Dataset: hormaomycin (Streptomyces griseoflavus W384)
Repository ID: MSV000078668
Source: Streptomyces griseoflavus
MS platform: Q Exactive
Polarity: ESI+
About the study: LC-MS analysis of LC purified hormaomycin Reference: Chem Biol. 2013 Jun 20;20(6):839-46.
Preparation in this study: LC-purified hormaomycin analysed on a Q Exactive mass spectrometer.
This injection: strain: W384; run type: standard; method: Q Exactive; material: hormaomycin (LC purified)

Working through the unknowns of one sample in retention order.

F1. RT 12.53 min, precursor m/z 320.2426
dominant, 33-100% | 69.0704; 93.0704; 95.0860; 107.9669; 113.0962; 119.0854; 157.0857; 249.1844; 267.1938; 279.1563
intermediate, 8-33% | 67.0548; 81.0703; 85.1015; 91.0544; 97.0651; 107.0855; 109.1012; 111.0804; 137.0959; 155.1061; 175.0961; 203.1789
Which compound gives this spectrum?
Low-mass fragments fit 119.0854 C9H11+, 113.0962 C7H13O+, 111.0804 C7H11O+, 109.1012 C8H13+, 107.0855 C8H11+, 97.0651 C6H9O+, 95.0860 C7H11+, 93.0704 C7H9+, 91.0544 C7H7+, 85.1015 C6H13+, 81.0703 C6H9+, 69.0704 C5H9+, 67.0548 C5H7+.

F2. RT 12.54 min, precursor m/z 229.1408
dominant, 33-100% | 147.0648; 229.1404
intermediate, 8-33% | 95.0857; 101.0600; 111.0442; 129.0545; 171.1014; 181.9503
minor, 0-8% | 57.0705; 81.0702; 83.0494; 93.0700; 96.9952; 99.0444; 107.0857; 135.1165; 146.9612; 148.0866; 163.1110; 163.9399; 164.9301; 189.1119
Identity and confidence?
Low-mass fragments fit 57.0705 C4H9+.

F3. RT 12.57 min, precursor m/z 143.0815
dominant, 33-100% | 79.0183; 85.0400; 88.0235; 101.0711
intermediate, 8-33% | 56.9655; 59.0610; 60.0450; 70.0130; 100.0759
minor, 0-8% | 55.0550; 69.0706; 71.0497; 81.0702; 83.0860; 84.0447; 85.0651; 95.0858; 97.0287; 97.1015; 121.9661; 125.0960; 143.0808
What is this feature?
Low-mass fragments fit 101.0711 C4H9N2O+, 100.0759 C5H10NO+, 97.0287 C5H5O2+, 85.0400 C3H5N2O+, 60.0450 C2H6NO+, 59.0610 C2H7N2+, 55.0550 C4H7+.

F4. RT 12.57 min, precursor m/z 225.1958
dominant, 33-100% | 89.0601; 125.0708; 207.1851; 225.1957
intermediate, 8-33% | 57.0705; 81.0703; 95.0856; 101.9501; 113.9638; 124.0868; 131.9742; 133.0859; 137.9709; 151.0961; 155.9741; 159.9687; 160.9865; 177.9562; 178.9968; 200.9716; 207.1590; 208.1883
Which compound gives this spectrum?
Low-mass fragments fit 95.0856 C7H11+, 81.0703 C6H9+, 57.0705 C4H9+.

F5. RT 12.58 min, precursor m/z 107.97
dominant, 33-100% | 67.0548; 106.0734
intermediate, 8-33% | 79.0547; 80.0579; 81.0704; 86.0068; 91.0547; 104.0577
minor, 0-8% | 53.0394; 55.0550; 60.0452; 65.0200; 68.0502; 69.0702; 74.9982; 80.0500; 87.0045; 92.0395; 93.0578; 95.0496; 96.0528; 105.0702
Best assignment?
Unknown.

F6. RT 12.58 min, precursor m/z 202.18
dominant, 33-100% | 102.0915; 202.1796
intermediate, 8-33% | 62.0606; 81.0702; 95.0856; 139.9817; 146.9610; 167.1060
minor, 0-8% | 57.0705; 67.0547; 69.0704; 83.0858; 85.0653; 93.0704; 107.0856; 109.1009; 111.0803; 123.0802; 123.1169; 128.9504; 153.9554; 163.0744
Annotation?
Low-mass fragments fit 102.0915 C5H12NO+, 85.0653 C5H9O+, 83.0858 C6H11+, 69.0704 C5H9+, 62.0606 C2H8NO+, 57.0705 C4H9+.

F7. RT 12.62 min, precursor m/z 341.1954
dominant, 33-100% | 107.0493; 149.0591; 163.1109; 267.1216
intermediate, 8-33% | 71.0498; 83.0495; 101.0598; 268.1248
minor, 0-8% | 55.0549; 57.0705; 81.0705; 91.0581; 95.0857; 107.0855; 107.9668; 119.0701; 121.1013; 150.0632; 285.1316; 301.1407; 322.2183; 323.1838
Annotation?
Low-mass fragments fit 119.0701 C5H11O3+, 107.0493 C7H7O+, 101.0598 C5H9O2+, 83.0495 C5H7O+, 81.0705 C6H9+, 71.0498 C4H7O+.

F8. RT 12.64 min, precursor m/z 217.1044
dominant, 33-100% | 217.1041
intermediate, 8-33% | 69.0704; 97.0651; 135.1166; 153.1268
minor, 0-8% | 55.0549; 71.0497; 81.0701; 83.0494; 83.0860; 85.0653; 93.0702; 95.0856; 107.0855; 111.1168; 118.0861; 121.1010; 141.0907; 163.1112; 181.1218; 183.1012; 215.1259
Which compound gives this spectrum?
Low-mass fragments fit 107.0855 C8H11+, 93.0702 C7H9+, 81.0701 C6H9+, 55.0549 C4H7+.

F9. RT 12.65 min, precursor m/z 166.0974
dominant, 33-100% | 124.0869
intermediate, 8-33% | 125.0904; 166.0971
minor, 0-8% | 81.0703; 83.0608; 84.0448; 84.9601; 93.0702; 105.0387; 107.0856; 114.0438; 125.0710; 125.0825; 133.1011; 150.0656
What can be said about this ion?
Low-mass fragments fit 125.0710 C6H9N2O+, 124.0869 C6H10N3+.

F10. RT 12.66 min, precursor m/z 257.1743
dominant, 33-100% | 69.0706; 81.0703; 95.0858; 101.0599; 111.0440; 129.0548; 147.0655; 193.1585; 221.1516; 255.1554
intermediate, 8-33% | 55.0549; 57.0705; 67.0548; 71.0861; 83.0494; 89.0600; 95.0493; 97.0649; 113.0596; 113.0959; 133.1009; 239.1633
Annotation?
Low-mass fragments fit 147.0655 C6H11O4+, 129.0548 C6H9O3+, 111.0440 C6H7O2+, 101.0599 C5H9O2+, 97.0649 C6H9O+, 95.0858 C7H11+, 95.0493 C6H7O+, 89.0600 C4H9O2+, 83.0494 C5H7O+, 81.0703 C6H9+, 71.0861 C5H11+, 69.0706 C5H9+, 67.0548 C5H7+, 57.0705 C4H9+, 55.0549 C4H7+.

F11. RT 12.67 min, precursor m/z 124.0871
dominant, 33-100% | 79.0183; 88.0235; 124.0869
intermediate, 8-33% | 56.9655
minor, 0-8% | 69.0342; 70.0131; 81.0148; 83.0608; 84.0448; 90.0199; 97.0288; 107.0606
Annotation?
Low-mass fragments fit 83.0608 C4H7N2+.

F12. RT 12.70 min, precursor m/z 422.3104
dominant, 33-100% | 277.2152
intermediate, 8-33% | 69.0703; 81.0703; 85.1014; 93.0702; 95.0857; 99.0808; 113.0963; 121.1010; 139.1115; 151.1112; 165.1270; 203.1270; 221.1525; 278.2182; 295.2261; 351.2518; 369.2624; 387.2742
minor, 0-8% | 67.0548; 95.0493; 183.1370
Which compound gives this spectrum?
Low-mass fragments fit 121.1010 C9H13+, 113.0963 C7H13O+, 99.0808 C6H11O+, 95.0857 C7H11+, 95.0493 C6H7O+, 93.0702 C7H9+, 85.1014 C6H13+, 81.0703 C6H9+, 69.0703 C5H9+, 67.0548 C5H7+.

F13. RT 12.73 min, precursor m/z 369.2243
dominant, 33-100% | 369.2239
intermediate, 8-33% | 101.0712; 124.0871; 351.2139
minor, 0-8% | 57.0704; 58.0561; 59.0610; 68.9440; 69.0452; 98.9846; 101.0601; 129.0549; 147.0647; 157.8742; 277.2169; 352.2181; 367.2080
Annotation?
Low-mass fragments fit 129.0549 C6H9O3+, 124.0871 C6H10N3+, 101.0712 C4H9N2O+, 101.0601 C5H9O2+, 69.0452 C3H5N2+, 59.0610 C2H7N2+, 57.0704 C4H9+.

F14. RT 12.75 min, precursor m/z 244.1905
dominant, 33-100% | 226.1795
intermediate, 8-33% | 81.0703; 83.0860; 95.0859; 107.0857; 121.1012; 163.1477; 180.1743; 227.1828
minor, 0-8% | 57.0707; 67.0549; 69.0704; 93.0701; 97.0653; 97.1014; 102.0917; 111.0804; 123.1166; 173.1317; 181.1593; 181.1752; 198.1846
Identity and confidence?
Low-mass fragments fit 97.1014 C7H13+, 95.0859 C7H11+, 83.0860 C6H11+, 81.0703 C6H9+, 69.0704 C5H9+, 67.0549 C5H7+, 57.0707 C4H9+.

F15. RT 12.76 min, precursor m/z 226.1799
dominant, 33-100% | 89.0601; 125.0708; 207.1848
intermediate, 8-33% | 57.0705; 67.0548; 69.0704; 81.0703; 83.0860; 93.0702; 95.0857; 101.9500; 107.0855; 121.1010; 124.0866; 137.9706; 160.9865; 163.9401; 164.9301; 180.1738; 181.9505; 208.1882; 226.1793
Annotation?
Low-mass fragments fit 121.1010 C9H13+, 107.0855 C8H11+, 95.0857 C7H11+, 93.0702 C7H9+, 89.0601 C4H9O2+, 83.0860 C6H11+, 81.0703 C6H9+, 69.0704 C5H9+, 67.0548 C5H7+, 57.0705 C4H9+.

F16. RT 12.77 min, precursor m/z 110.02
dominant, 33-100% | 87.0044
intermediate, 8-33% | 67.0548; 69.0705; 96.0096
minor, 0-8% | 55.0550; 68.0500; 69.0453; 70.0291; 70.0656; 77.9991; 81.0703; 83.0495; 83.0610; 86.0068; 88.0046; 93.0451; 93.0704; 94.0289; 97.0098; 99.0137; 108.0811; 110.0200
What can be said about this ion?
No annotation.

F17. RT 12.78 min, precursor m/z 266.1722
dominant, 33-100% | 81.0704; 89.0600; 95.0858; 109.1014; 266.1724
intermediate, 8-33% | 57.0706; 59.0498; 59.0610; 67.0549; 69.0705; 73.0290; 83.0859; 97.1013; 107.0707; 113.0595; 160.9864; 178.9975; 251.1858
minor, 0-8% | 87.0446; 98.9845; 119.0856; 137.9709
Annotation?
Low-mass fragments fit 109.1014 C8H13+, 107.0707 C4H11O3+, 97.1013 C7H13+, 95.0858 C7H11+, 89.0600 C4H9O2+, 87.0446 C4H7O2+, 83.0859 C6H11+, 81.0704 C6H9+, 73.0290 C3H5O2+, 69.0705 C5H9+, 67.0549 C5H7+, 59.0610 C2H7N2+, 59.0498 C3H7O+, 57.0706 C4H9+.

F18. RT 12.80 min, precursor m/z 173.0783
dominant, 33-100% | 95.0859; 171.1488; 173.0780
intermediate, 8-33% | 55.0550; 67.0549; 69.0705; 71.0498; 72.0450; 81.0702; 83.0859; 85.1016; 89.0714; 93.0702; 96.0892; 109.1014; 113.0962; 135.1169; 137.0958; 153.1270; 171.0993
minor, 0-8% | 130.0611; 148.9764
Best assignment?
Unknown.

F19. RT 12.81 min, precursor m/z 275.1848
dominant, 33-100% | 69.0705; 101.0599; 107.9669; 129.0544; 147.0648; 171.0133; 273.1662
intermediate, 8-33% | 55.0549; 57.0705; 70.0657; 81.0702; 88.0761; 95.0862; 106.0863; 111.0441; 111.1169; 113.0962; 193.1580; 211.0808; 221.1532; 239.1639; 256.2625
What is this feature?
Low-mass fragments fit 113.0962 C7H13O+, 111.1169 C8H15+, 101.0599 C5H9O2+, 95.0862 C7H11+, 88.0761 C4H10NO+, 81.0702 C6H9+, 70.0657 C4H8N+, 69.0705 C5H9+, 57.0705 C4H9+, 55.0549 C4H7+.

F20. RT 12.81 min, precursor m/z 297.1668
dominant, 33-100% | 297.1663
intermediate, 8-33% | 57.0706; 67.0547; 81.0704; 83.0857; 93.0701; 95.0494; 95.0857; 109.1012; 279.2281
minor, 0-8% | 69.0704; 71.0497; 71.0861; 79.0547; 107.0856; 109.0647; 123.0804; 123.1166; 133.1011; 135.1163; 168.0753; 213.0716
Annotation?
Low-mass fragments fit 133.1011 C10H13+, 123.1166 C9H15+, 109.1012 C8H13+, 107.0856 C8H11+, 95.0857 C7H11+, 95.0494 C6H7O+, 93.0701 C7H9+, 83.0857 C6H11+, 81.0704 C6H9+, 79.0547 C6H7+, 71.0861 C5H11+, 71.0497 C4H7O+, 69.0704 C5H9+, 67.0547 C5H7+, 57.0706 C4H9+.

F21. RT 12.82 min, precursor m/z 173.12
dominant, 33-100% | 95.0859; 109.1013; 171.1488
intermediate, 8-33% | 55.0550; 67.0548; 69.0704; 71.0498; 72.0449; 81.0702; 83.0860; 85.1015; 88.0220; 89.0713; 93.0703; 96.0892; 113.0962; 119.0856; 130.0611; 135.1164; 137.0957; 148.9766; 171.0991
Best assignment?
Low-mass fragments fit 119.0856 C9H11+.

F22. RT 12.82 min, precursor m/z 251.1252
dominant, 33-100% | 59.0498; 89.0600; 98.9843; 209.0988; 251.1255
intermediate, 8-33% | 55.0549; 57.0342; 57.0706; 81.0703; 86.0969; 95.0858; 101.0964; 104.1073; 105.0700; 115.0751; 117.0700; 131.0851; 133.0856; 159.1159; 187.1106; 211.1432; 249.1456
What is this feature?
Low-mass fragments fit 104.1073 C5H14NO+, 101.0964 C6H13O+, 95.0858 C7H11+, 89.0600 C4H9O2+, 86.0969 C5H12N+, 81.0703 C6H9+, 59.0498 C3H7O+, 57.0706 C4H9+, 57.0342 C3H5O+, 55.0549 C4H7+.
